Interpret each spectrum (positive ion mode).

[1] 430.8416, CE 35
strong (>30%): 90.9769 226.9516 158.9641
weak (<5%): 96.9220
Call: Reads as inorganic or metal-containing ion. The spectrum may be mixed. RT 50 s.

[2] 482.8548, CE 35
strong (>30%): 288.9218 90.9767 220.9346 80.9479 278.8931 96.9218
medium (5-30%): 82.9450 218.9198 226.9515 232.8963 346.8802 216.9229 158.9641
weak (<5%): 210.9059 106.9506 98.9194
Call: Reads as inorganic or metal-containing ion. RT 50 s.

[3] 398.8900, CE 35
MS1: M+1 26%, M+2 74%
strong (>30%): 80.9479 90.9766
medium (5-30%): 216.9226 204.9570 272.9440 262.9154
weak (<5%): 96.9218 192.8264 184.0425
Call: Reads as inorganic or metal-containing ion. RT 50 s.

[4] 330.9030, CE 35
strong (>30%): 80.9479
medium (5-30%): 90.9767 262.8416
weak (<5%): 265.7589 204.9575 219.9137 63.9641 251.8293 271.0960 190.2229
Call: Reads as inorganic or metal-containing ion. RT 50 s.

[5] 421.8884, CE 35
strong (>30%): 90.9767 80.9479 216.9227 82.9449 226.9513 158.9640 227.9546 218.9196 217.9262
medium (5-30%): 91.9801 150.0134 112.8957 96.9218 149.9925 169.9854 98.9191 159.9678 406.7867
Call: Reads as inorganic or metal-containing ion. RT 50 s.

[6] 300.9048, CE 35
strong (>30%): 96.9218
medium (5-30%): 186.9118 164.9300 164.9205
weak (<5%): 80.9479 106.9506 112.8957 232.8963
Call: Reads as inorganic or metal-containing ion. The spectrum may be mixed. RT 51 s.

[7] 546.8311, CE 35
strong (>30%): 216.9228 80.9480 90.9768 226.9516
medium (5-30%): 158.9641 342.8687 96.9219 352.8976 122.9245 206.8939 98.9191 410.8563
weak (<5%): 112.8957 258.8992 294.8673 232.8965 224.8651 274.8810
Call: Reads as inorganic or metal-containing ion. RT 51 s.

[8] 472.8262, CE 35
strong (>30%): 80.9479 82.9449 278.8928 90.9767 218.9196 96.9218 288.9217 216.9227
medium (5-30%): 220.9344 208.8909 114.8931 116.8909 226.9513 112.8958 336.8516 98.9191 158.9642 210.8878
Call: Reads as inorganic or metal-containing ion. The spectrum may be mixed. RT 51 s.

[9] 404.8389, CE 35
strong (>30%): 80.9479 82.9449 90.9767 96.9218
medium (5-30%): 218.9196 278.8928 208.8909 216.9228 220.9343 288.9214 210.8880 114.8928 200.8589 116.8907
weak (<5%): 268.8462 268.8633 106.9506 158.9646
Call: Reads as inorganic or metal-containing ion. The spectrum may be mixed. RT 51 s.

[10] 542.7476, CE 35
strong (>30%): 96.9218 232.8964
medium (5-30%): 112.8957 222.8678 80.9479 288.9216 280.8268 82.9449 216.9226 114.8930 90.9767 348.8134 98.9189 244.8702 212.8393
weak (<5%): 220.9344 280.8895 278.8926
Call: Reads as inorganic or metal-containing ion. RT 52 s.

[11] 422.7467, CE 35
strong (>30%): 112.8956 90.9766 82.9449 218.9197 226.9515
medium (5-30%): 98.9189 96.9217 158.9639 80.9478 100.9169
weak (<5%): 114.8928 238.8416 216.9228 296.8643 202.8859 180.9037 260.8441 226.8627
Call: Reads as inorganic or metal-containing ion. The spectrum may be mixed. RT 52 s.

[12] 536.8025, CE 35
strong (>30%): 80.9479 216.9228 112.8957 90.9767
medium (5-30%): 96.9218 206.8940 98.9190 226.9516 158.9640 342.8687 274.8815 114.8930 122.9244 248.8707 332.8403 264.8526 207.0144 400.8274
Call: Reads as inorganic or metal-containing ion. RT 52 s.

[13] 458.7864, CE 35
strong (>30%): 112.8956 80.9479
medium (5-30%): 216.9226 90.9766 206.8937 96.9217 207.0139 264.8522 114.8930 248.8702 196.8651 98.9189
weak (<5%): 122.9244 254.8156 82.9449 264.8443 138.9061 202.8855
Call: Reads as inorganic or metal-containing ion. RT 53 s.

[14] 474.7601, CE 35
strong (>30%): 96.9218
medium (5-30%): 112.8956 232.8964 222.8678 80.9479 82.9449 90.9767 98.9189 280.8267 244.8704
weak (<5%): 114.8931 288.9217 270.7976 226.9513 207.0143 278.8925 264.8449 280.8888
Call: Reads as inorganic or metal-containing ion. RT 53 s.

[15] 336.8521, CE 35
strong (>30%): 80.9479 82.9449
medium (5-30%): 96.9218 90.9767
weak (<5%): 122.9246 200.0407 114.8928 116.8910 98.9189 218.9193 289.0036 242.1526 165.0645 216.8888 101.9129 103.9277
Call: Reads as inorganic or metal-containing ion. RT 54 s.

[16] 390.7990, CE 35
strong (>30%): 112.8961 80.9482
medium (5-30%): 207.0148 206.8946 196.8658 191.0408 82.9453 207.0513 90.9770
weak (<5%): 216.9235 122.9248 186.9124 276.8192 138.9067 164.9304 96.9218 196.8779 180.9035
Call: Reads as inorganic or metal-containing ion. The spectrum may be mixed. RT 54 s.

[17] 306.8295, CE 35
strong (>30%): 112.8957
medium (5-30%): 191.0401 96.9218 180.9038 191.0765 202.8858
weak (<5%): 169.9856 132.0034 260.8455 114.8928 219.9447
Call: Reads as inorganic or metal-containing ion. RT 55 s.

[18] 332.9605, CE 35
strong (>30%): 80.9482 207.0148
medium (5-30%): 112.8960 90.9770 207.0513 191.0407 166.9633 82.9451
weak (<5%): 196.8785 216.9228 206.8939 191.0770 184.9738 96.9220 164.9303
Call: Reads as inorganic or metal-containing ion. The spectrum may be mixed. RT 55 s.

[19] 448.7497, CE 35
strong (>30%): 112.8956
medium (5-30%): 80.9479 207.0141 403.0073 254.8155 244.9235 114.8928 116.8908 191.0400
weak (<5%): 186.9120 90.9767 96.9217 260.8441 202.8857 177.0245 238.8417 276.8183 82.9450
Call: Reads as inorganic or metal-containing ion. RT 55 s.

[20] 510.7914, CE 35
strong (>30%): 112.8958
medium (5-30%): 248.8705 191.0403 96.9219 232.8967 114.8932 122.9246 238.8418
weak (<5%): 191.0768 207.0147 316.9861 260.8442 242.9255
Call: Reads as inorganic or metal-containing ion. RT 56 s.

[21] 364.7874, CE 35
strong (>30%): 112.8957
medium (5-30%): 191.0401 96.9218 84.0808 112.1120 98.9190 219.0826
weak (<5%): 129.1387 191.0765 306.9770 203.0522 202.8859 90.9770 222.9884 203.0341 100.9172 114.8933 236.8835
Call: Reads as inorganic or metal-containing ion. RT 56 s.

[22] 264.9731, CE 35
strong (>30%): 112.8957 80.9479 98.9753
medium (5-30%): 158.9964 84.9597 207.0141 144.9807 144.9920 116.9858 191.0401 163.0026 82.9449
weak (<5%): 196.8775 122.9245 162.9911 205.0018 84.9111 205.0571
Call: Reads as inorganic or metal-containing ion. The spectrum may be mixed. RT 56 s.

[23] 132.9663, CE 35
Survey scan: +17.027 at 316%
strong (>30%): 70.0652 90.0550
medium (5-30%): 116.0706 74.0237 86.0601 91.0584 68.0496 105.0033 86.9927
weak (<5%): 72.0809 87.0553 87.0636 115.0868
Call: No annotation. RT 57 s.

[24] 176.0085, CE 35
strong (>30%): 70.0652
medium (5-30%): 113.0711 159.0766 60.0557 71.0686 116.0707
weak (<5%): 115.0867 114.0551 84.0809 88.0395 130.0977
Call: No annotation. The spectrum may be mixed. RT 57 s.

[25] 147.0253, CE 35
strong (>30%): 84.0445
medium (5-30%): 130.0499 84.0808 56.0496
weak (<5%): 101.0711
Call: No annotation. The spectrum may be mixed. RT 58 s.

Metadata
MS platform: Thermo Orbitrap ID-X tribrid
Sample metadata: run type: pooled QC; chromatography: Reversed phase; Thermo Accucore C18 (100 2.1mm, 2.6um); material: Blood (plasma)
Project: Metabolomics of COVID patients
Repository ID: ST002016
